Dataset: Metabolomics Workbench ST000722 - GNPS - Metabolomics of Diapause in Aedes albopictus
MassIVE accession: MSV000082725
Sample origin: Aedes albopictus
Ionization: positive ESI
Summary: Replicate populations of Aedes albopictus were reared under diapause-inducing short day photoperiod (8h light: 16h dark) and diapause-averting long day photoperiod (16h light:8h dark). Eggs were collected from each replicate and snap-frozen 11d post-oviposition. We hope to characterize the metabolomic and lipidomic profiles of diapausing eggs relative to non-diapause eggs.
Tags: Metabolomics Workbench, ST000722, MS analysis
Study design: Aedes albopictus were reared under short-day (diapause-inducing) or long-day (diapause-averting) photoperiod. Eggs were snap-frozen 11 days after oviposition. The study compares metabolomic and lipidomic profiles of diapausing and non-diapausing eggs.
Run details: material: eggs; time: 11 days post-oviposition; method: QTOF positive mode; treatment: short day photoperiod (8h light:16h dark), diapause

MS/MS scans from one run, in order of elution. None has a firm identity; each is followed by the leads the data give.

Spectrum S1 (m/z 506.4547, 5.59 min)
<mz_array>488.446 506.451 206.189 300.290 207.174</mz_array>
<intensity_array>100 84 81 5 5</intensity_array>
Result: Losses from the precursor: H2O to 488.446. Candidate ion formulas, none certain: C32H60NO3+ 0.90; C30H61NNaO3+ 0.09. If right, neutral C32H59NO3, [M+H]+. Under C32H60NO3+: peaks explained: 488.446 C32H58NO2+, 300.290 C18H38NO2+, 207.174 C14H23O+, 206.189 C14H24N+. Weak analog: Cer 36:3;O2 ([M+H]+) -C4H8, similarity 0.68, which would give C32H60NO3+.

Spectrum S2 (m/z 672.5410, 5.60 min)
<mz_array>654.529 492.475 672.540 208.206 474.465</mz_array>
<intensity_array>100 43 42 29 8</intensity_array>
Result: Likely the lipid HexCer 32:1;O2 (C38H73NO8, [M+H]+). Confidence 0.83.
Peak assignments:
  672.540 = precursor
  654.529 = C38H72NO7+ loss of H2O
  492.475 = C32H62NO2+
  474.465 = C32H60NO+
  208.206 = C14H26N+

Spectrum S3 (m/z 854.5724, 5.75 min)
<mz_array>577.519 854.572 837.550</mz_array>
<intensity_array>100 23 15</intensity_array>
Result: Ion C43H85NO13P+, likely [M+NH4]+ of C43H81O13P; structure open. Likely class: Glycerophospholipids. Confidence 0.82.
Peak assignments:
  854.572 = precursor
  837.550 = C43H82O13P+ loss of NH3
  577.519 = C37H69O4+

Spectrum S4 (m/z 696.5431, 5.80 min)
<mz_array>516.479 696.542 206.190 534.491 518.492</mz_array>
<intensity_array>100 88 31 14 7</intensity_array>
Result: Tentatively the lipid HexCer 34:3;O2 (C40H73NO8, [M+H]+). Confidence 0.64.
Peak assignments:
  696.542 = precursor
  518.492 = C34H64NO2+
  516.479 = C34H62NO2+
  206.190 = C14H24N+

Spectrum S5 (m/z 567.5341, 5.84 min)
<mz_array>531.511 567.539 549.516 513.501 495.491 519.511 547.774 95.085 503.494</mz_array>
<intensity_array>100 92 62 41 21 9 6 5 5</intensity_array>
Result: Losses from the precursor: 2 H2O to 531.511, 3 H2O to 513.501.

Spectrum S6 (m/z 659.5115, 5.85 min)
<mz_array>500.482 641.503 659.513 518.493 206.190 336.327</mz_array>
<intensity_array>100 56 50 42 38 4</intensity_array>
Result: Tentatively the lipid PE-Cer 34:2;O2 (C36H71N2O6P, [M+H]+). Confidence 0.69.
Peak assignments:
  659.513 = precursor
  641.503 = C36H70N2O5P+ loss of H2O
  518.493 = C34H64NO2+
  500.482 = C34H62NO+
  336.327 = C22H42NO+
  206.190 = C14H24N+

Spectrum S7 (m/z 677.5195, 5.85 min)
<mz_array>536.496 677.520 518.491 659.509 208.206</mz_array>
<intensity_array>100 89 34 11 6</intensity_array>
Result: Tentatively the lipid PE-Cer 34:1;O3 (C36H73N2O7P, [M+H]+). Confidence 0.67.
Peak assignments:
  677.520 = precursor
  659.509 = C36H72N2O6P+ loss of H2O
  518.491 = C34H64NO2+
  208.206 = C14H26N+

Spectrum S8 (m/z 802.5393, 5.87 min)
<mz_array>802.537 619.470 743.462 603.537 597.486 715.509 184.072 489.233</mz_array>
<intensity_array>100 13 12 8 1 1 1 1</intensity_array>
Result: Tentatively the lipid PC 36:5 (C44H78NO8P, [M+Na]+). This scan alone may not settle the call. Confidence 0.69.
Peak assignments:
  802.537 = precursor
  743.462 = C41H69NaO8P+ loss of C3H9N

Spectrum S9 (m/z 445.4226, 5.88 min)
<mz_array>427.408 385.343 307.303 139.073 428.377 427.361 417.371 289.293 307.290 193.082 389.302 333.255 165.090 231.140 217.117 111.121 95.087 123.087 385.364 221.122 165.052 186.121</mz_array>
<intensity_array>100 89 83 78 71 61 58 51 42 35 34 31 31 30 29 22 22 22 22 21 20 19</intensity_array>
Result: Not annotated.

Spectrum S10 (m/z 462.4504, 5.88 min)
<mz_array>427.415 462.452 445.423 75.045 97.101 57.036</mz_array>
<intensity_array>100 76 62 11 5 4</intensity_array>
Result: Ion C27H60NO4+, likely [M+NH4]+ of C27H56O4; structure open. Confidence 0.74.
Peak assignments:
  462.452 = precursor
  445.423 = C27H57O4+ loss of NH3
  427.415 = C27H55O3+ loss of H2O + NH3
  97.101 = C7H13+
Ranked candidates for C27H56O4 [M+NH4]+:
  0.18 CCCCCCCCCCCCCCCCCCCCCCC(O)COCC(O)CO (in silico)
  0.82 not listed

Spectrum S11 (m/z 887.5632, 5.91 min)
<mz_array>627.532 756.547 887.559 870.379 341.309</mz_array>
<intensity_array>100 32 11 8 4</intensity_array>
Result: Likely the lipid PI 38:4 (C47H83O13P, [M+H]+). Confidence 0.84.
Peak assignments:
  887.559 = precursor
  627.532 = C41H71O4+

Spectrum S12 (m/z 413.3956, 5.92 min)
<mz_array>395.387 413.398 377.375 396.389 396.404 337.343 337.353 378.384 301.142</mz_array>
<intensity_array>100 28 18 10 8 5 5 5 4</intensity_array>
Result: Best ion formula, uncertain: C26H53O3+. Confidence 0.62.
Peak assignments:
  413.398 = precursor
  395.387 = C26H51O2+ loss of H2O
  377.375 = C26H49O+ loss of 2 H2O

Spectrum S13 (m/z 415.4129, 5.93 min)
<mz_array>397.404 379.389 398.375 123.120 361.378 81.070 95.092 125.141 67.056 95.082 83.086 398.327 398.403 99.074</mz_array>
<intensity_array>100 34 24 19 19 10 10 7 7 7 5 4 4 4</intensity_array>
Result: Best ion formula, uncertain: C26H55O3+. Another ion of the same compound would help confirm this. Confidence 0.62.
Peak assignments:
  397.404 = C26H53O2+ loss of H2O
  83.086 = C6H11+
  81.070 = C6H9+

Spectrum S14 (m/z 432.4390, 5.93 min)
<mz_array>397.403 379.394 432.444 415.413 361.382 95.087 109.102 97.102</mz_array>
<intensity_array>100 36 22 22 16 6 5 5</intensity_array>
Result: Ion C26H58NO3+, likely [M+NH4]+ of C26H54O3; structure open. Confidence 0.75.
Peak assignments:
  432.444 = precursor
  415.413 = C26H55O3+ loss of NH3
  397.403 = C26H53O2+ loss of H2O + NH3
  379.394 = C26H51O+ loss of 2 H2O + NH3
  361.382 = C26H49+ loss of H9NO3
  109.102 = C8H13+
  97.102 = C7H13+
Ranked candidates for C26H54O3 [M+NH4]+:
  0.10 hexacosane-1,3,25-triol, CC(O)CCCCCCCCCCCCCCCCCCCCCC(O)CCO
  0.05 OCCCCCCCCCCCCCCCCCCCCCCCCC(O)CO (in silico)
  0.85 not listed

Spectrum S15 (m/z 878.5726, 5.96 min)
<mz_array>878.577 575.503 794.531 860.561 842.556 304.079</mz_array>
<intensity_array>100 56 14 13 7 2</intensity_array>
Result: Tentatively CCCCCC=CCC=CCCCCCCCC(=O)OC(COC(=O)CCCCCCCCCCCCCCC)COP(=O)(O)OCCNCC1(O)OCC(O)C(O)C1O or a related isomer (C45H84NO13P, [M+H]+). Likely class: Glycerophospholipids. Confidence 0.52.
Peak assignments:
  878.577 = precursor
  860.561 = C45H83NO12P+ loss of H2O
  842.556 = C45H81NO11P+ loss of 2 H2O
  794.531 = C44H77NO9P+ loss of CH8O4
  575.503 = C37H67O4+
Ranked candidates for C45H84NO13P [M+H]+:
  0.41 CCCCCC=CCC=CCCCCCCCC(=O)OC(COC(=O)CCCCCCCCCCCCCCC)COP(=O)(O)OCCNCC1(O)OCC(O)C(O)C1O
  0.03 CCCCCC=CCC=CCCCCCCCC(=O)OC(COC(=O)CCCCCCCCCCCCCCC)COP(=O)(O)OCCNC1OC(CO)C(O)C(O)C1O
  0.56 not listed

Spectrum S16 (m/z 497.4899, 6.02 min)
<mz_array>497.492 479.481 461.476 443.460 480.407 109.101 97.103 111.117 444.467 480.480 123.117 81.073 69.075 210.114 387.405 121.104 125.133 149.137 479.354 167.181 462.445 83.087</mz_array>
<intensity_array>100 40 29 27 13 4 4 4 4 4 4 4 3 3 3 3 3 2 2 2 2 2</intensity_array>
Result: Losses from the precursor: H2O to 479.481, 3 H2O to 443.460. Small ions: 125.133 C9H17+, 123.117 C9H15+, 111.117 C8H15+, 109.101 C8H13+.

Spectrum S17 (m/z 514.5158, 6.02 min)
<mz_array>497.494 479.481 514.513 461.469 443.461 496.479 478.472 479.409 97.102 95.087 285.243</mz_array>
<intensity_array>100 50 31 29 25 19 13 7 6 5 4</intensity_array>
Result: Candidate ion formulas, none certain: C32H68NO3+ 0.35.

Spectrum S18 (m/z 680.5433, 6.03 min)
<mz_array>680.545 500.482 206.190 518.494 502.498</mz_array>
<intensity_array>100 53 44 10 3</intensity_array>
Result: Likely the lipid HexCer 34:2;O2 (C40H75NO8, [M+H-H2O]+). Confidence 0.71.
Peak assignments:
  680.545 = precursor
  518.494 = C34H64NO2+
  502.498 = C34H64NO+
  500.482 = C34H62NO+
  206.190 = C14H24N+

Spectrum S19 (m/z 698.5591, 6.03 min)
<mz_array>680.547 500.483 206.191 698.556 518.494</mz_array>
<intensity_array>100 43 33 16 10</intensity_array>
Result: Tentatively the lipid HexCer 34:2;O2 (C40H75NO8, [M+H]+). Confidence 0.66.
Peak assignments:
  698.556 = precursor
  680.547 = C40H74NO7+ loss of H2O
  518.494 = C34H64NO2+
  500.483 = C34H62NO+
  206.191 = C14H24N+

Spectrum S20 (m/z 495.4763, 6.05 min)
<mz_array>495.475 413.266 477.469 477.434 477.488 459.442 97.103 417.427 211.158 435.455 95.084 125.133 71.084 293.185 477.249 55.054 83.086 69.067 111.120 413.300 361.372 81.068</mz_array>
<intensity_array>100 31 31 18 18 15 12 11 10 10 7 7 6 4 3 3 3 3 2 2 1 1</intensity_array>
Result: Best ion formula, uncertain: C32H63O3+.

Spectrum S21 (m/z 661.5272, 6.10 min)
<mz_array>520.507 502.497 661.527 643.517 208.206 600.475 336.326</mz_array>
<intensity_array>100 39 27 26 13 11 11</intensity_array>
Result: Tentatively the lipid PE-Cer 34:1;O2 (C36H73N2O6P, [M+H]+). Confidence 0.56.
Peak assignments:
  661.527 = precursor
  643.517 = C36H72N2O5P+ loss of H2O
  600.475 = C34H67NO5P+ loss of C2H7NO
  520.507 = C34H66NO2+
  502.497 = C34H64NO+
  336.326 = C22H42NO+
  208.206 = C14H26N+

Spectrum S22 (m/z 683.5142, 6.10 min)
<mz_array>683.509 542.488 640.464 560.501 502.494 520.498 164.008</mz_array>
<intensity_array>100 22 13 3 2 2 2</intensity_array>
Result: Tentatively the lipid PE-Cer 34:1;O2 (C36H73N2O6P, [M+Na]+). Confidence 0.58.
Peak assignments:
  683.509 = precursor
  640.464 = C34H68NNaO6P+ loss of C2H5N
  560.501 = C34H67NNaO3+
  542.488 = C34H65NNaO2+
  502.494 = C32H65NNaO+
  164.008 = C2H8NNaO4P+
